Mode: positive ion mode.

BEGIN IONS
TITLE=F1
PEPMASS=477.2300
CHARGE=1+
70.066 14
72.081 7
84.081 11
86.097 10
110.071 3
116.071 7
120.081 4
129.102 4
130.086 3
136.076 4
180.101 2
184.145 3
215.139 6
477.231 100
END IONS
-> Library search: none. No formula scored well. Small ions: 120.081 C8H10N+, 116.071 C5H10NO2+, 86.097 C5H12N+, 84.081 C5H10N+, 72.081 C4H10N+, 70.066 C4H8N+. Possible markers: 120.081 (phenylalanine immonium), 86.097 (leucine or isoleucine immonium), 84.081 (lysine or pipecolate immonium). Retention 125 s.

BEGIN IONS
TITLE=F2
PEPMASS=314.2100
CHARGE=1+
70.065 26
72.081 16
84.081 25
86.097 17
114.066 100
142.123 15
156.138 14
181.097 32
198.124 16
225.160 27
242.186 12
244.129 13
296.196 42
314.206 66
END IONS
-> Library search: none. No formula scored well. Small ions: 86.097 C5H12N+, 84.081 C5H10N+, 72.081 C4H10N+, 70.065 C4H8N+. Possible markers: 86.097 (leucine or isoleucine immonium), 84.081 (lysine or pipecolate immonium), 70.065 (proline immonium). Retention 124 s.

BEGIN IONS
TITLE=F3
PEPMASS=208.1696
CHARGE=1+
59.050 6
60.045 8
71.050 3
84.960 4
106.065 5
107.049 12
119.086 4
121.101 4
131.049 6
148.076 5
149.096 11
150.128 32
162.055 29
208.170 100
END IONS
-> Tentative composition C13H22NO+. Retention 125 s.
Peak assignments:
- 59.050 C3H7O+
- 60.045 C2H6NO+
- 71.050 C4H7O+
- 106.065 C7H8N+
- 107.049 C7H7O+
- 119.086 C9H11+
- 149.096 C10H13O+
- 150.128 C10H16N+
- 208.170 C13H22NO+ (precursor)

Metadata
Species: Homo sapiens
Acquired on: Q Exactive
Study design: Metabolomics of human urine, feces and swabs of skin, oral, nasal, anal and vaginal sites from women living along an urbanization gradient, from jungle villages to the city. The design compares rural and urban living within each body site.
Extract: ethanol-water (9:1)
Material: feces
Method: C18 positive ESI, Q Exactive
Clinical group: healthy
Project: Amerindians UrbanizationGradient
Repository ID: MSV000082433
